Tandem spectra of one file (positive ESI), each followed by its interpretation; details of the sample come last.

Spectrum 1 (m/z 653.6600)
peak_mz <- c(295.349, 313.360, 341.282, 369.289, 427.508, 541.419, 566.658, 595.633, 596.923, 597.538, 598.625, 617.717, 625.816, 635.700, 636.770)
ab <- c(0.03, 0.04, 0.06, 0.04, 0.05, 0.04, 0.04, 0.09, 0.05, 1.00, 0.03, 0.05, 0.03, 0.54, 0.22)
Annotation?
Reads as inorganic or metal-containing ion. Confidence 0.65. Elutes at 62.7 min.

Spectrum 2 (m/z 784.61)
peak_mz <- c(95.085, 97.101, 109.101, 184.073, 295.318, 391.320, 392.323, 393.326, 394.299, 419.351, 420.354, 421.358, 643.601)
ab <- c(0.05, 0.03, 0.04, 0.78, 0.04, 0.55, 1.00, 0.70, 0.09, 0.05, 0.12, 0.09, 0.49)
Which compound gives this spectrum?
Ion formula probably C45H85NO7P+. What was isolated is the M+2 isotope of that ion. Confidence 0.62. Elutes at 62.7 min.

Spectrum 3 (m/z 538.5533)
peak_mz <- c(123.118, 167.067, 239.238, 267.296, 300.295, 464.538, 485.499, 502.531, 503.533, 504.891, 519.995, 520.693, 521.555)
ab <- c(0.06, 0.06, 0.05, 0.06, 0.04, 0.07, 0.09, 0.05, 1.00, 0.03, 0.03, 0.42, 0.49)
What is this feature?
Reads as inorganic or metal-containing ion. Confidence 0.80. Elutes at 63.4 min.

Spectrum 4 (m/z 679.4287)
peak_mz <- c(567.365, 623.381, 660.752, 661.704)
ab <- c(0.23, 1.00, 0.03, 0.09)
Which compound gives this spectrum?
Not annotated. Elutes at 63.6 min.

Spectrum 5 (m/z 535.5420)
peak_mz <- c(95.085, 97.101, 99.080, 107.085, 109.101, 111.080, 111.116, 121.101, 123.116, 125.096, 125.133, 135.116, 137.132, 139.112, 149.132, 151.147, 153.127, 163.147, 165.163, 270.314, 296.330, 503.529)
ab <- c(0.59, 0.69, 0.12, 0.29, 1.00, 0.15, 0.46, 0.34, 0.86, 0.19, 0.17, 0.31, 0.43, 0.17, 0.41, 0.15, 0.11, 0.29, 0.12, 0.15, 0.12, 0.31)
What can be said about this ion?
Small ions: 163.147 C12H19+, 153.127 C10H17O+, 149.132 C11H17+, 139.112 C9H15O+, 137.132 C10H17+, 135.116 C10H15+, 125.133 C9H17+, 125.096 C8H13O+, 123.116 C9H15+, 121.101 C9H13+, 111.116 C8H15+, 111.080 C7H11O+, 109.101 C8H13+, 107.085 C8H11+, 97.101 C7H13+, 95.085 C7H11+. Elutes at 63.6 min.

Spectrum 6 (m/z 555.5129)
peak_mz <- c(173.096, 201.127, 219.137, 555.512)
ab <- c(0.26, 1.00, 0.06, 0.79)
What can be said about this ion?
Unassigned. Elutes at 63.9 min.

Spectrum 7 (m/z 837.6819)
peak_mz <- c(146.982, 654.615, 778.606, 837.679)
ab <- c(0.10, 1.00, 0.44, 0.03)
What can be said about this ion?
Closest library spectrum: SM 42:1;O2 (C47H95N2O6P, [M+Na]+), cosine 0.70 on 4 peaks; too weak to name it. Elutes at 64.1 min.

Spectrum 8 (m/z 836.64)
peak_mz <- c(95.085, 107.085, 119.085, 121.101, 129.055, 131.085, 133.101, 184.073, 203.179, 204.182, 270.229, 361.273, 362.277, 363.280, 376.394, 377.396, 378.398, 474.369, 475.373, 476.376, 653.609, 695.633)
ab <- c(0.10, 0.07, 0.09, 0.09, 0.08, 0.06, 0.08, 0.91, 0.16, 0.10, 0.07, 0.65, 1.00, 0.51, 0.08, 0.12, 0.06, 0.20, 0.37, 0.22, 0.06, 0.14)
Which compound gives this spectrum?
Ion formula probably C49H89NO7P+. What was isolated is the M+2 isotope of that ion. Confidence 0.58. Elutes at 64.3 min.

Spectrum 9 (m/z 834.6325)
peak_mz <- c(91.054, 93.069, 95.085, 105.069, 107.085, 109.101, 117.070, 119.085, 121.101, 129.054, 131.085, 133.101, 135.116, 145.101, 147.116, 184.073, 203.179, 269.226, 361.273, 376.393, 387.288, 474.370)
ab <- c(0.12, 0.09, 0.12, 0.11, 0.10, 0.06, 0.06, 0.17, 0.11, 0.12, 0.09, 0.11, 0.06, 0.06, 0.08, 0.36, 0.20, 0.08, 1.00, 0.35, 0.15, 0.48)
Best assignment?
Small ions: 147.116 C11H15+, 145.101 C11H13+, 135.116 C10H15+, 133.101 C10H13+, 131.085 C10H11+, 129.054 C6H9O3+, 121.101 C9H13+, 119.085 C9H11+, 117.070 C9H9+, 109.101 C8H13+, 107.085 C8H11+, 105.069 C8H9+, 95.085 C7H11+, 93.069 C7H9+, 91.054 C7H7+. Elutes at 64.6 min.

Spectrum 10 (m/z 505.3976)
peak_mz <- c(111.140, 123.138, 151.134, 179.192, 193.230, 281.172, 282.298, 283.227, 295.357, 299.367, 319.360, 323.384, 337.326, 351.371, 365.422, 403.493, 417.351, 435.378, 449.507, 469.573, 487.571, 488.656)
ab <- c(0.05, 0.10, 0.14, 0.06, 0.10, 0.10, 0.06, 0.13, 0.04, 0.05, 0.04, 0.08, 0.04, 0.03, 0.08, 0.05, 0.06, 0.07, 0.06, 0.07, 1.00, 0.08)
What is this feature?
Reads as siloxane background ion. This scan alone may not settle the call. Confidence 0.93. Elutes at 64.6 min.

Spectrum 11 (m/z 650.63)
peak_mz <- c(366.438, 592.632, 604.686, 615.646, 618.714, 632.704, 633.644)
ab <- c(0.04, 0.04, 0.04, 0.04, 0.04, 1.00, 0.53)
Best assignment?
Reads as inorganic or metal-containing ion. Confidence 0.65. Elutes at 64.9 min.

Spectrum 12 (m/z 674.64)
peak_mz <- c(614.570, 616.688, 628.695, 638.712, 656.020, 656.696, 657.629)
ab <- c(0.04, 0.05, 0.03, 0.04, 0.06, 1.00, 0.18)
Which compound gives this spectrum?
Reads as inorganic or metal-containing ion. Confidence 0.65. Elutes at 65.3 min.

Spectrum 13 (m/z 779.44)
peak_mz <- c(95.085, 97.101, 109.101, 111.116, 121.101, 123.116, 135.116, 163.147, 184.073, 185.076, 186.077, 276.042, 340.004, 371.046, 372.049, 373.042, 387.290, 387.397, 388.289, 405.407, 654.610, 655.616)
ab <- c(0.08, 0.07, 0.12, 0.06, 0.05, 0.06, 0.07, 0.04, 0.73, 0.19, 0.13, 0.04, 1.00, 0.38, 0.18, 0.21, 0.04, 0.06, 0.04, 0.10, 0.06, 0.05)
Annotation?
Small ions: 135.116 C10H15+, 123.116 C9H15+, 121.101 C9H13+, 111.116 C8H15+, 109.101 C8H13+, 97.101 C7H13+, 95.085 C7H11+. Elutes at 65.5 min.

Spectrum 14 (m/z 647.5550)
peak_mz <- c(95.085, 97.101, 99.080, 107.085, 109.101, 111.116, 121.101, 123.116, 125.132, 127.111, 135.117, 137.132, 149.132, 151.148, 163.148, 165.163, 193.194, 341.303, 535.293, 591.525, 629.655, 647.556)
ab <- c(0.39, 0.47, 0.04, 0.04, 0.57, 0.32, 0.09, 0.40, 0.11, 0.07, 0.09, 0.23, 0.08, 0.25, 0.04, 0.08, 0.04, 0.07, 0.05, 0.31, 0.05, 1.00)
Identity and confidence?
Small ions: 165.163 C12H21+, 163.148 C12H19+, 151.148 C11H19+, 149.132 C11H17+, 137.132 C10H17+, 135.117 C10H15+, 125.132 C9H17+, 123.116 C9H15+, 121.101 C9H13+, 111.116 C8H15+, 109.101 C8H13+, 107.085 C8H11+, 99.080 C6H11O+, 97.101 C7H13+, 95.085 C7H11+. Elutes at 66.2 min.

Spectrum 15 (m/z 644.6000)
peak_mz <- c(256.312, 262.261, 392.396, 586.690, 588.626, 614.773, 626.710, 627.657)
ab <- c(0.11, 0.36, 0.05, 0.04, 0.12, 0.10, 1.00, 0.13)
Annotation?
Reads as inorganic or metal-containing ion. Confidence 0.65. Elutes at 66.3 min.

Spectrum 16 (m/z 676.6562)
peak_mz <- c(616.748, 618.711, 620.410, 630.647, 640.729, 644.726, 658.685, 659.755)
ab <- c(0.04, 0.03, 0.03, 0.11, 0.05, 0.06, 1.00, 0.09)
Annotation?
Reads as inorganic or metal-containing ion. Confidence 0.65. Elutes at 66.7 min.

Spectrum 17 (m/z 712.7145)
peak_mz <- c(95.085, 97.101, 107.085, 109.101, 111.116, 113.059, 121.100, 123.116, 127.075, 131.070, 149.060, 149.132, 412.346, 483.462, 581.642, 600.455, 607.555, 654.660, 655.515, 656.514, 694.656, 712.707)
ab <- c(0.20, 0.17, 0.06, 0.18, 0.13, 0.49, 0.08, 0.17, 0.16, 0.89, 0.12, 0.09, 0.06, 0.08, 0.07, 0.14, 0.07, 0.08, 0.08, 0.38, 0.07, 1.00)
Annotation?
Small ions: 149.132 C11H17+, 131.070 C6H11O3+, 127.075 C7H11O2+, 123.116 C9H15+, 121.100 C9H13+, 113.059 C6H9O2+, 111.116 C8H15+, 109.101 C8H13+, 107.085 C8H11+, 97.101 C7H13+, 95.085 C7H11+. Elutes at 67.6 min.

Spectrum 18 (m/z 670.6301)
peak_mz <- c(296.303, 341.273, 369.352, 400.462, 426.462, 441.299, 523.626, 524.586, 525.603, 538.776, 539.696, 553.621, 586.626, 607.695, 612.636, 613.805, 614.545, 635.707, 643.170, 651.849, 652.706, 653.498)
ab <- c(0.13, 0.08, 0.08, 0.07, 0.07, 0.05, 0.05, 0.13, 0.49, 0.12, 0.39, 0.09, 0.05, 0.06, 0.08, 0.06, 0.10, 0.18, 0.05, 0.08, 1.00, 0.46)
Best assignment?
Reads as inorganic or metal-containing ion. Confidence 0.65. Elutes at 67.8 min.

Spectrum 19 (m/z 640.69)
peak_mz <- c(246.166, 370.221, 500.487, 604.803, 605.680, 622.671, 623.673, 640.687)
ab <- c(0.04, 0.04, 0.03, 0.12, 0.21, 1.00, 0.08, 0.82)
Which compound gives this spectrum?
Reads as inorganic or metal-containing ion. Confidence 0.65. Elutes at 67.9 min.

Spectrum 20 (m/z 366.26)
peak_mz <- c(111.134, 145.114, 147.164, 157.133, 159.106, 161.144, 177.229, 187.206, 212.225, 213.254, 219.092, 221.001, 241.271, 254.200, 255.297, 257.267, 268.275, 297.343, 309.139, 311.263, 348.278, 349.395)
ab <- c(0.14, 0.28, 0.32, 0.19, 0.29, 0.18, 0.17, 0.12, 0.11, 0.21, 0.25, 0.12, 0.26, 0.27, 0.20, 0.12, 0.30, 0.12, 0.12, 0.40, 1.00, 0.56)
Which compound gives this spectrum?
Small ions: 157.133 C8H17N2O+. Elutes at 68.0 min.

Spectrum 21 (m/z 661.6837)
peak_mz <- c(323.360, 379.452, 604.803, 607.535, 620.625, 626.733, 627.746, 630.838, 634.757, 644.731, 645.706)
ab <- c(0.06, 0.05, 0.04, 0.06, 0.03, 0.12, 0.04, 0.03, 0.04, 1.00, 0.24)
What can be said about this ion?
Reads as inorganic or metal-containing ion. Confidence 0.65. Elutes at 68.5 min.

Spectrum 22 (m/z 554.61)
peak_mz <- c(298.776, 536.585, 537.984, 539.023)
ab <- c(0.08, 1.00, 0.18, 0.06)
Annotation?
Reads as inorganic or metal-containing ion. Confidence 0.65. Elutes at 68.5 min.

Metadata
Sample origin: Homo sapiens
Mass spectrometer: LTQ Orbitrap Velos
Study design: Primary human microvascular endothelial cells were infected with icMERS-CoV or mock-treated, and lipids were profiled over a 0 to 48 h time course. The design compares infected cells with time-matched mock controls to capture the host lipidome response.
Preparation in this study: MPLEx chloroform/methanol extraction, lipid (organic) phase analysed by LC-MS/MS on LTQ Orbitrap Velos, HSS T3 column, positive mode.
Run details: treatment: icMERS-CoV infection; extract: MPLEx chloroform phase (lipids); time: 0 h; material: primary human microvascular endothelial cells; method: lipidomics, positive mode, HSS T3 column, LTQ Orbitrap Velos
Project: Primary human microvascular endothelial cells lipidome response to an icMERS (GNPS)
